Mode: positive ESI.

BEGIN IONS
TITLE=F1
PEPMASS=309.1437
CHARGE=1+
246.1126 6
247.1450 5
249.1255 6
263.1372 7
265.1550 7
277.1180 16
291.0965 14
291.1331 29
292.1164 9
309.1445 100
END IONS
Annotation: Composition C15H21N2O5+; not identified further. Eluted at 3.2 min.

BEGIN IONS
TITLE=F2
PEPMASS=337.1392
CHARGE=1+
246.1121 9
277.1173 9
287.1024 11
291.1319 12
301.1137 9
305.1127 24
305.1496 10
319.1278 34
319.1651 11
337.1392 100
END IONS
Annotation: Composition C16H21N2O6+; not identified further. Eluted at 3.3 min.

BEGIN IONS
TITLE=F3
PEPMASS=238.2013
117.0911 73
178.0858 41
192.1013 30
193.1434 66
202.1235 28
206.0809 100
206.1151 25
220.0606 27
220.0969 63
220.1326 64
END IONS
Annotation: Tentative composition C11H28NO4+. A better scan would help confirm this. Eluted at 3.3 min.

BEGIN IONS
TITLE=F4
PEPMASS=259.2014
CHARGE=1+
100.1122 68 C6H14N+ loss of C7H13NO3
111.0441 17 C6H7O2+ loss of C7H20N2O
114.0916 10 C6H12NO+ loss of C7H15NO2
125.0597 13 C7H9O2+ loss of C6H18N2O
139.0759 9 C8H11O2+ loss of C5H16N2O
156.0658 22
181.0496 10
209.1651 16 C12H21N2O+ loss of CH6O2
242.1747 9 C13H24NO3+ loss of NH3
259.2019 100 C13H27N2O3+ precursor
END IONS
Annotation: C13H27N2O3+; most likely C13H26N2O3 as [M+H]+. No structure assigned. Class: Fatty Acyls. A better scan would help confirm this. (p = 0.92). Eluted at 3.3 min.
Chance of each structure for C13H26N2O3 [M+H]+: methyl 6-(6-aminohexylamino)-6-oxohexanoate, COC(=O)CCCCC(=O)NCCCCCCN, p=0.41; 7-(6-aminohexylamino)-7-oxoheptanoic acid, NCCCCCCNC(=O)CCCCCC(=O)O, p=0.16; other, p=0.43

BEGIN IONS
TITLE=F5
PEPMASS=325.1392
250.1074 14 C13H16NO4+ loss of C2H5NO2
262.1074 11 C14H16NO4+ loss of CH5NO2
265.1176 9 C13H17N2O4+ loss of C2H4O2
279.1343 14 C14H19N2O4+ loss of CH2O2
289.1123 10
293.1132 28 C14H17N2O5+ loss of CH4O
307.1276 49
307.1646 13
308.1126 15 C15H18NO6+ loss of NH3
325.1398 100 C15H21N2O6+ precursor
END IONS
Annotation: Composition C15H21N2O6+; not identified further. A better scan would help confirm this. (p = 0.95). Eluted at 3.3 min.

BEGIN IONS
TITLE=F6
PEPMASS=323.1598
138.0915 6 C8H12NO+ loss of C8H11NO4
190.1228 5 C12H16NO+ loss of C4H7NO4
263.1055 5
273.1230 8 C15H17N2O3+ loss of CH6O2
277.1159 10
291.0975 7
291.1338 14 C15H19N2O4+ loss of CH4O
305.1115 17
305.1487 25
323.1611 100 C16H23N2O5+ precursor
END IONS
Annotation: Tentative composition C16H23N2O5+. (p = 0.88). Eluted at 3.3 min.

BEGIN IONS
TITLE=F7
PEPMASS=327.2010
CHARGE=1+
87.0442 3
89.0598 100 C4H9O2+
133.0860 58 C6H13O3+ loss of C8H18O5
177.1124 12 C8H17O4+ loss of C6H14O4
239.1497 2
309.1420 2
327.1995 12 C14H31O8+ precursor
END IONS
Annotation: [M+H]+ of C14H30O8; probably heptaethylene glycol, OCCOCCOCCOCCOCCOCCOCCO or a near isomer. (p = 0.70). Eluted at 3.3 min.
Chance of each structure for C14H30O8 [M+H]+: heptaethylene glycol, OCCOCCOCCOCCOCCOCCOCCO, p=0.14; other, p=0.86

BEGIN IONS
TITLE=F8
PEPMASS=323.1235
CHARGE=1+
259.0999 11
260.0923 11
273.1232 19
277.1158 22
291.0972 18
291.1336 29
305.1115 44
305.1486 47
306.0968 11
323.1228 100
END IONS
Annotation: Tentative composition C15H19N2O6+. Eluted at 3.3 min.

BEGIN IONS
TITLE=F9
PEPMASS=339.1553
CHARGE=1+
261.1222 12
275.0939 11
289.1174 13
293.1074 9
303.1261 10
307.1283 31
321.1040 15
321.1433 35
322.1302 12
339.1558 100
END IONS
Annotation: Composition C16H23N2O6+; not identified further. Eluted at 3.3 min.

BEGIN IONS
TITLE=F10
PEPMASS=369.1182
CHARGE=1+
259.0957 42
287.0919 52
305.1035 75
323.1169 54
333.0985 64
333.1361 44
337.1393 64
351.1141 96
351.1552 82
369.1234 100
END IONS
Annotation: Tentative composition C17H21O9+. Eluted at 3.3 min.

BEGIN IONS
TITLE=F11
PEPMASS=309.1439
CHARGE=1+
245.0910 7
246.1126 7 C14H16NO3+ loss of CH5NO2
249.1230 8 C13H17N2O3+ loss of C2H4O2
263.1377 7
264.1231 7 C14H18NO4+ loss of CH3NO
277.1180 22 C14H17N2O4+ loss of CH4O
291.0967 23
291.1330 25
292.1159 8
309.1442 100 C15H21N2O5+ precursor
END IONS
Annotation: Composition C15H21N2O5+; not identified further. (p = 0.99). Eluted at 3.3 min.

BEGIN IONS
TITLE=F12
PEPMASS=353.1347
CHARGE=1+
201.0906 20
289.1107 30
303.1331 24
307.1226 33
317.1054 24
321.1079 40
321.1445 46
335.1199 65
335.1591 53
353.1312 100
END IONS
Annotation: Tentative composition C16H21N2O7+. Eluted at 3.4 min.

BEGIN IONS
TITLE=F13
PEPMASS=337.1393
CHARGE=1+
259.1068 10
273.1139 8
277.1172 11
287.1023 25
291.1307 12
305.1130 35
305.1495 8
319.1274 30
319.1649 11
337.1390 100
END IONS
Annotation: Composition C16H21N2O6+; not identified further. Eluted at 3.4 min.

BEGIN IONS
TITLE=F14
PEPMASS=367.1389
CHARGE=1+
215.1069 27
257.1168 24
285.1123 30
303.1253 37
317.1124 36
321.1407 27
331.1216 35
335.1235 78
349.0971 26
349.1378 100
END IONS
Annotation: Composition C18H23O8+; not identified further. A better scan would help confirm this. Eluted at 3.4 min.

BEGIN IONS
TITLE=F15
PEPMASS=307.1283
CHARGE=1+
111.0804 5 C7H11O+ loss of C8H8N2O4
173.0965 5 C12H13O+ loss of C3H6N2O4
247.1066 5
261.1243 24 C14H17N2O3+ loss of CH2O2
275.1022 9 C14H15N2O4+ loss of CH4O
275.1392 15
289.1175 20
289.1539 11
290.1023 5 C15H16NO5+ loss of NH3
307.1284 100 C15H19N2O5+ precursor
END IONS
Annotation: Tentative composition C15H19N2O5+. (p = 0.85). Eluted at 3.4 min.

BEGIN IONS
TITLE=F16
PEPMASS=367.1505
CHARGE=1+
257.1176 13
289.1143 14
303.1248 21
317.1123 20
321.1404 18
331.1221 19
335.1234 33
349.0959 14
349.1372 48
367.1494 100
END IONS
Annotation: Precursor loses CH4O to 335.1234. Eluted at 3.4 min.

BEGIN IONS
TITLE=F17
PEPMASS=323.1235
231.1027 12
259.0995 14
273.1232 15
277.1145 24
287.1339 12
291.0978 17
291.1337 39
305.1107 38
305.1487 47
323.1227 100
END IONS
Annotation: Tentative composition C15H19N2O6+. Eluted at 3.4 min.

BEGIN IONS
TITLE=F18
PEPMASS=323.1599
189.0901 4
259.0996 5
273.1232 7 C15H17N2O3+ loss of CH6O2
277.1143 7
291.0981 7
291.1339 18 C15H19N2O4+ loss of CH4O
305.1109 18
305.1483 20
306.1336 6 C16H20NO5+ loss of NH3
323.1608 100 C16H23N2O5+ precursor
END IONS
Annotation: Tentative composition C16H23N2O5+. (p = 0.81). Eluted at 3.4 min.

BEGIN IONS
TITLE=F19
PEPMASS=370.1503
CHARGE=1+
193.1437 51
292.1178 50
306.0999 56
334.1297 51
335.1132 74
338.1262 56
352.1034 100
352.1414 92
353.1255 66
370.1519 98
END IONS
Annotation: Tentative composition C17H24NO8+. Eluted at 3.4 min.

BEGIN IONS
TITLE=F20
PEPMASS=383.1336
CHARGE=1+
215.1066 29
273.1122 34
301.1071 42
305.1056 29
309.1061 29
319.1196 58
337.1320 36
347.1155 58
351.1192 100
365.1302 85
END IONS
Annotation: Unknown. Eluted at 3.4 min.

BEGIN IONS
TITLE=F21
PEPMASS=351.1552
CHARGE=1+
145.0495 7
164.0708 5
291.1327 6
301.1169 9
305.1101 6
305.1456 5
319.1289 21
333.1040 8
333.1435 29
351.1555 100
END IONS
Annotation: C17H23N2O6+; most likely C17H22N2O6 as [M+H]+. No structure assigned. Eluted at 3.4 min.

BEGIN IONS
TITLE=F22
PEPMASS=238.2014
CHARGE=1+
117.0911 96 C6H13O2+ loss of C5H15NO2
122.0600 12
175.1331 10 C9H19O3+ loss of C2H9NO
178.0854 13
192.1016 14
193.1436 100 C9H21O4+ loss of C2H7N
206.0809 19
220.0976 25
220.1331 20
220.1698 9
END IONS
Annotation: Tentative composition C11H28NO4+. (p = 0.55). Eluted at 3.5 min.

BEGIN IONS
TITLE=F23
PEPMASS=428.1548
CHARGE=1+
99.0442 59 C5H7O2+
111.0441 61 C6H7O2+
127.0394 56 C6H7O3+
347.1132 55 C18H19O7+ loss of CH7NO3
365.1226 66 C18H21O8+ loss of CH5NO2
375.1034 66
393.1136 100
410.1479 84
411.1255 75
428.1547 92 C19H26NO10+ precursor
END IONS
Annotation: Composition C19H26NO10+; not identified further. (p = 0.99). Eluted at 3.5 min.

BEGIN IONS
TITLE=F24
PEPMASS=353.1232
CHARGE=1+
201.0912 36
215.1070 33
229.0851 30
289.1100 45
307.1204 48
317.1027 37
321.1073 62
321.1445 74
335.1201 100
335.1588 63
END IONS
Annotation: Precursor loses 2 H2O to 317.1027. Eluted at 3.5 min.

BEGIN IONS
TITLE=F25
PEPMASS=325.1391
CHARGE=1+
179.1183 24 C10H15N2O+ loss of C5H6O5
210.1603 17
263.1755 22
279.1322 19
289.1533 17
293.1131 37 C14H17N2O5+ loss of CH4O
307.1265 51
307.1690 22
308.1133 17 C15H18NO6+ loss of NH3
325.1387 100 C15H21N2O6+ precursor
END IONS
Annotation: Composition C15H21N2O6+; not identified further. A better scan would help confirm this. (p = 0.95). Eluted at 3.5 min.

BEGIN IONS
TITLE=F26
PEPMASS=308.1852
132.0480 2
152.0707 3 C8H10NO2+ loss of C9H16O2
248.1246 2
262.1801 2 C16H24NO2+ loss of CH2O2
272.1639 2 C17H22NO2+ loss of 2 H2O
290.1034 3
290.1396 4
290.1747 5 C17H24NO3+ loss of H2O
291.1335 2
308.1851 100 C17H26NO4+ precursor
END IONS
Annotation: Tentative composition C17H26NO4+. (p = 0.57). Eluted at 3.5 min.

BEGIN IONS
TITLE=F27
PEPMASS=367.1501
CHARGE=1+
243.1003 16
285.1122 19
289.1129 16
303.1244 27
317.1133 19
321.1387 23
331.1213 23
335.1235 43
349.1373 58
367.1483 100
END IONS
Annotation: Precursor loses CH4O to 335.1235. Eluted at 3.5 min.

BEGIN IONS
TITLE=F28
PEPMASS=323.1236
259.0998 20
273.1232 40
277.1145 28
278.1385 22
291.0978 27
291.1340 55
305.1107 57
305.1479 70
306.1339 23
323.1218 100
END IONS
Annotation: Precursor loses CH4O to 291.0978. Eluted at 3.5 min.

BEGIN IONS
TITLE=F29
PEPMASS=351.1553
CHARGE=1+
158.0815 7 C7H12NO3+ loss of C10H11NO3
287.1295 8
291.1324 7
301.1175 7 C16H17N2O4+ loss of CH6O2
305.1069 6
319.0918 6
319.1292 28 C16H19N2O5+ loss of CH4O
333.1034 11
333.1430 25
351.1555 100 C17H23N2O6+ precursor
END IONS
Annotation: Tentative composition C17H23N2O6+. (p = 0.85). Eluted at 3.5 min.

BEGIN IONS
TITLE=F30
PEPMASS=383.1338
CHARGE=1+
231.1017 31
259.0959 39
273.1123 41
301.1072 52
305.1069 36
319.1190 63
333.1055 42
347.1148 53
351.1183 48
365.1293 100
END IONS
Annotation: Precursor loses CH2O2 + H2O to 319.1190. Eluted at 3.5 min.

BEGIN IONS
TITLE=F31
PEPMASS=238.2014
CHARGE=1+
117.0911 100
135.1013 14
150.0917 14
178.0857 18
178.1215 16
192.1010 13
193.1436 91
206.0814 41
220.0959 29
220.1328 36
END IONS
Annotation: Tentative composition C11H28NO4+. Eluted at 3.6 min.

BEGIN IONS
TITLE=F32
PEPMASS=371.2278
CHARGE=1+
87.0442 5 C4H7O2+
89.0598 100 C4H9O2+
133.0860 59 C6H13O3+
177.1124 14 C8H17O4+ loss of C8H18O5
285.0097 5
289.1077 6
307.1187 6
335.1147 6
353.1274 6
371.2275 8 C16H35O9+ precursor
END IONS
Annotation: Tentatively Octaethylene glycol, OCCOCCOCCOCCOCCOCCOCCOCCO (C16H34O9, [M+H]+). (p = 0.64). Eluted at 3.6 min.
Chance of each structure for C16H34O9 [M+H]+: Octaethylene glycol, OCCOCCOCCOCCOCCOCCOCCOCCO, p=0.64; other, p=0.36

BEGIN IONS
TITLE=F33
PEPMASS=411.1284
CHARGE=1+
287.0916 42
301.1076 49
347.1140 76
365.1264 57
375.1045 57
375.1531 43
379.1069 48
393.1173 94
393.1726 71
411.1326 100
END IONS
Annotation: Precursor loses H2O to 393.1173, HCl to 375.1531. Eluted at 3.6 min.

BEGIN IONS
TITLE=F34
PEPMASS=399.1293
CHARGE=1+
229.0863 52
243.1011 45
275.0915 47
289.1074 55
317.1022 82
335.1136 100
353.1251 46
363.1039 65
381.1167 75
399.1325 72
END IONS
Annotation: Likely calcium adduct ion: CaC15H28O8Na+. (p = 0.84). Eluted at 3.6 min.

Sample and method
Source given for the study: environmental samples
Mass spectrometer: Q-Exactive
Preparation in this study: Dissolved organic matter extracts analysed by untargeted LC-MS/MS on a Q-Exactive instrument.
Method: Q-Exactive LC-MS/MS
Material: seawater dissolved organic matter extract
Study: DOM Scripps Pier - 02162016
